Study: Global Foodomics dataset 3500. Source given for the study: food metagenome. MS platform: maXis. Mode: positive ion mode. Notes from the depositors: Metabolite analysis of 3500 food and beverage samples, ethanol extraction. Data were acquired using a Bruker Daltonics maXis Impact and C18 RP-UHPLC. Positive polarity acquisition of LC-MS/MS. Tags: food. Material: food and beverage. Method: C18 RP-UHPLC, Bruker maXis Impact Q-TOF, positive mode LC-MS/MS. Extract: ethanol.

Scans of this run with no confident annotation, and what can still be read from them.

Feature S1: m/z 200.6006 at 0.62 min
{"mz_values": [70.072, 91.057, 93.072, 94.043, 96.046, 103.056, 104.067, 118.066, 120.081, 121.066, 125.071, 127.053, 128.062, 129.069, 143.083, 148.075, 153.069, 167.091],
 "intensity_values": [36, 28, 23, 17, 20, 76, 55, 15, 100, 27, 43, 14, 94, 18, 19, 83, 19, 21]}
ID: Not annotated.

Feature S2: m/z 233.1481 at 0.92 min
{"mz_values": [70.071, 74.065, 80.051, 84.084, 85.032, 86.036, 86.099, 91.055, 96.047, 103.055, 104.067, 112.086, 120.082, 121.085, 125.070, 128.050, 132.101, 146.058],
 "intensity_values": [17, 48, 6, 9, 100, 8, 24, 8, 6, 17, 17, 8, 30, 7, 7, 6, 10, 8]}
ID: Ion formula probably C10H21N2O4+. Some main peaks are unassigned, so the spectrum may be mixed.

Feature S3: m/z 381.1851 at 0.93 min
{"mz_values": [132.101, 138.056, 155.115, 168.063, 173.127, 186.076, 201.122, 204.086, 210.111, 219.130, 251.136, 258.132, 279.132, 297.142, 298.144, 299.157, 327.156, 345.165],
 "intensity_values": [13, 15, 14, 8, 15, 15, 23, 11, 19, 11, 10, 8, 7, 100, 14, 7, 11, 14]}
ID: Ion C15H29N2O9+, likely [M+H]+ of C15H28N2O9; structure open. Class: Carboxylic acids and derivatives.
Annotated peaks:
132.101: C6H14NO2+
138.056: C7H8NO2+
173.127: C8H17N2O2+
186.076: C8H12NO4+
201.122: C9H17N2O3+
204.086: C8H14NO5+
258.132: C12H20NO5+
327.156: C15H23N2O6+ loss of 3 H2O
345.165: C15H25N2O7+ loss of 2 H2O

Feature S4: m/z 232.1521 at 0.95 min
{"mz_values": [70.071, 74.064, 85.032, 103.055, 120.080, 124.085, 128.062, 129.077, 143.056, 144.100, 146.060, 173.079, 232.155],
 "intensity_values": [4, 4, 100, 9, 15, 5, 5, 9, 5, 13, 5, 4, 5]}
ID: Composition C11H22NO4+; not identified further. Some main peaks are unassigned, so the spectrum may be mixed.

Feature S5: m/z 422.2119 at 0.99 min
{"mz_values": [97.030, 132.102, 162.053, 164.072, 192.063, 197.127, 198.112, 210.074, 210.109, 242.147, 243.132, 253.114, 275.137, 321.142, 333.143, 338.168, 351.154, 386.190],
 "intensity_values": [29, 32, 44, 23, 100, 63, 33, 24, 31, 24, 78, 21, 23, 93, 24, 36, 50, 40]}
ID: Ion formula probably C17H32N3O9+. This ion alone may not settle the call.
Annotated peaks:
97.030: C5H5O2+
132.102: C6H14NO2+
162.053: C9H8NO2+
164.072: C9H10NO2+
197.127: C10H17N2O2+
198.112: C10H16NO3+
210.074: C5H12N3O6+
210.109: C6H16N3O5+
243.132: C11H19N2O4+
351.154: C17H23N2O6+ loss of H9NO3
386.190: C17H28N3O7+ loss of 2 H2O

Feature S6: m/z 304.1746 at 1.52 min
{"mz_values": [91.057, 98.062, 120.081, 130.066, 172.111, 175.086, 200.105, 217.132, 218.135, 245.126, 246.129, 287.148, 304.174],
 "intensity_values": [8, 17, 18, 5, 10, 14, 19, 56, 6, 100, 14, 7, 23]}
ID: [M+H]+ of C15H21N5O2; probably N=C(N)NCCCC1NC(=O)C(Cc2ccccc2)NC1=O or a near isomer.
Annotated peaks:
120.081: C8H10N+
130.066: C9H8N+
172.111: C12H14N+
245.126: C14H17N2O2+ loss of CH5N3
287.148: C15H19N4O2+ loss of NH3
304.174: C15H22N5O2+ precursor
Chance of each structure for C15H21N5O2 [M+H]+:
0.74 N=C(N)NCCCC1NC(=O)C(Cc2ccccc2)NC1=O
0.26 none of these

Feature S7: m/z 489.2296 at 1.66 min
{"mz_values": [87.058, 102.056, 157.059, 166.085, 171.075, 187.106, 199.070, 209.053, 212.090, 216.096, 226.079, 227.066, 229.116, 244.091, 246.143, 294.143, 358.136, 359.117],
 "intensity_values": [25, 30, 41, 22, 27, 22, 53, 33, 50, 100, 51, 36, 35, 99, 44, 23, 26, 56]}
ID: Tentatively CCC(C)C(NC(=O)C(CC(N)=O)NC(=O)C(CCC(=O)O)NC(=O)C(N)CC(N)=O)C(=O)O or a related isomer (C19H32N6O9, [M+H]+).
Annotated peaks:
102.056: C4H8NO2+
209.053: C4H9N4O6+
246.143: C10H20N3O4+
358.136: C13H20N5O7+
359.117: C13H19N4O8+
Chance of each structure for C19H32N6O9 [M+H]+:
0.25 CCC(C)C(NC(=O)C(CC(N)=O)NC(=O)C(CCC(=O)O)NC(=O)C(N)CC(N)=O)C(=O)O
0.08 CC(C)CC(NC(=O)C(CC(N)=O)NC(=O)C(CCC(=O)O)NC(=O)C(N)CC(N)=O)C(=O)O (in silico)
0.67 none of these

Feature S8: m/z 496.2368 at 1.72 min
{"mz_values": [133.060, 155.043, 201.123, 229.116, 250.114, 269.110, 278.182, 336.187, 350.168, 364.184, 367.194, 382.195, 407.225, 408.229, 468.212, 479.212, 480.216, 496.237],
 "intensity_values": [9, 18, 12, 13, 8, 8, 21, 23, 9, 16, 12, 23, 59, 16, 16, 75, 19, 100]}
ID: Ion C20H35N5NaO8+, likely [M+Na]+ of C20H35N5O8; structure open. A better scan would help confirm this.
Annotated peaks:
133.060: C4H9N2O3+
367.194: C15H28N4NaO5+
468.212: C18H31N5NaO8+ loss of C2H4
479.212: C20H32N4NaO8+ loss of NH3
496.237: C20H35N5NaO8+ precursor

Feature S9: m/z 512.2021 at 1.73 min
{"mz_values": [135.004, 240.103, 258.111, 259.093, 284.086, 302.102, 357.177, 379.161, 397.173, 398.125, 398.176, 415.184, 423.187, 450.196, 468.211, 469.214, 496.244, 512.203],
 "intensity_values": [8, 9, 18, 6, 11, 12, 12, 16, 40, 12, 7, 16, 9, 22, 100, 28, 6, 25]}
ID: Ranked ion formulas (unconfirmed): C19H34N3O13+ 0.08.

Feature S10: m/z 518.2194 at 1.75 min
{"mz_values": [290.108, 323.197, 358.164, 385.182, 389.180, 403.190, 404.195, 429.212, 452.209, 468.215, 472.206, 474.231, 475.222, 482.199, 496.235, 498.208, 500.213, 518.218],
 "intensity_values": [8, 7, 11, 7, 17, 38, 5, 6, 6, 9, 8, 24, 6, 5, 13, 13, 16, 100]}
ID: Losses from the precursor: H2O to 500.213, HNCO to 475.222, CO2 to 474.231, C5H7NO3 to 389.180.

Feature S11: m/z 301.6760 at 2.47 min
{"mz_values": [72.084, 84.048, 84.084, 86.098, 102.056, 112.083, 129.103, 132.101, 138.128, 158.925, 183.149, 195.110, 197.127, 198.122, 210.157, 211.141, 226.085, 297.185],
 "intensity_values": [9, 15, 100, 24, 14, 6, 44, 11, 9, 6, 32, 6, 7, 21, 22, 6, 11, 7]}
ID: By mass alone: 86.098 C5H12N+.

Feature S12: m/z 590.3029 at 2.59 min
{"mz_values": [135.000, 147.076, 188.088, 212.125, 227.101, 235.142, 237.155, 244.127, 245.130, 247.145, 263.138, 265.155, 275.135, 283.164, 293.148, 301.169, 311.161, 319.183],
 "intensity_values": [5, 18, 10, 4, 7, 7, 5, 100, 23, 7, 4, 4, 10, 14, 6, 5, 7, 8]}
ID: Ion C25H44N5O11+, likely [M+H]+ of C25H43N5O11; structure open.
Annotated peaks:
147.076: C5H11N2O3+
212.125: C6H18N3O5+
237.155: C8H21N4O4+
247.145: C14H19N2O2+
265.155: C14H21N2O3+
275.135: C10H19N4O5+
319.183: C21H23N2O+

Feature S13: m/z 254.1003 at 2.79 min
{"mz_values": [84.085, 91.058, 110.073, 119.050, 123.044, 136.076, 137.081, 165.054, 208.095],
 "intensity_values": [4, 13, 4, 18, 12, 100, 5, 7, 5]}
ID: [M+H]+ of C12H15NO5; probably N-Lactoyl-tyrosine (N-Lac-Tyr), CC(O)C(=O)NC(Cc1ccc(O)cc1)C(=O)O or a near isomer. Class: Carboxylic acids and derivatives.
Annotated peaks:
119.050: C8H7O+
123.044: C7H7O2+
136.076: C8H10NO+
165.054: C9H9O3+ loss of C3H7NO2
208.095: C11H14NO3+ loss of CH2O2
Chance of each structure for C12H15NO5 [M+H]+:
0.33 N-Lactoyl-tyrosine (N-Lac-Tyr), CC(O)C(=O)NC(Cc1ccc(O)cc1)C(=O)O
0.67 none of these

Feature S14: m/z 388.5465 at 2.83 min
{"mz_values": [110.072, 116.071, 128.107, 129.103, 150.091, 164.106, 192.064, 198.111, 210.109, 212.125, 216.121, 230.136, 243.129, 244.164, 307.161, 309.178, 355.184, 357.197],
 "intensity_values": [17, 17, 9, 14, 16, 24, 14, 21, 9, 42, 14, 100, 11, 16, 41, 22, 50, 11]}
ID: By mass alone: 116.071 C5H10NO2+.

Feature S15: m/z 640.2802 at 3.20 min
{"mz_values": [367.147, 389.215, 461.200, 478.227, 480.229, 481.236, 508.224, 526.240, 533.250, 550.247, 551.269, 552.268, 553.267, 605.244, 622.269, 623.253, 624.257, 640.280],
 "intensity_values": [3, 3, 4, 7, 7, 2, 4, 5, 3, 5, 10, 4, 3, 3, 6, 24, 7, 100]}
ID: Losses from the precursor: H2O + NH3 to 605.244, C6H10O5 to 478.227. Ranked ion formulas (unconfirmed): C27H46NO16+ 0.72; C39H43ClNO5+ 0.10. Assuming C27H46NO16+: fragment formulas: 623.253 C27H43O16+, 622.269 C27H44NO15+, 605.244 C27H41O15+, 552.268 C24H42NO13+, 551.269 C25H43O13+, 550.247 C24H40NO13+, 533.250 C21H41O15+, 478.227 C21H36NO11+, 461.200 C21H33O11+, 389.215 C19H33O8+.
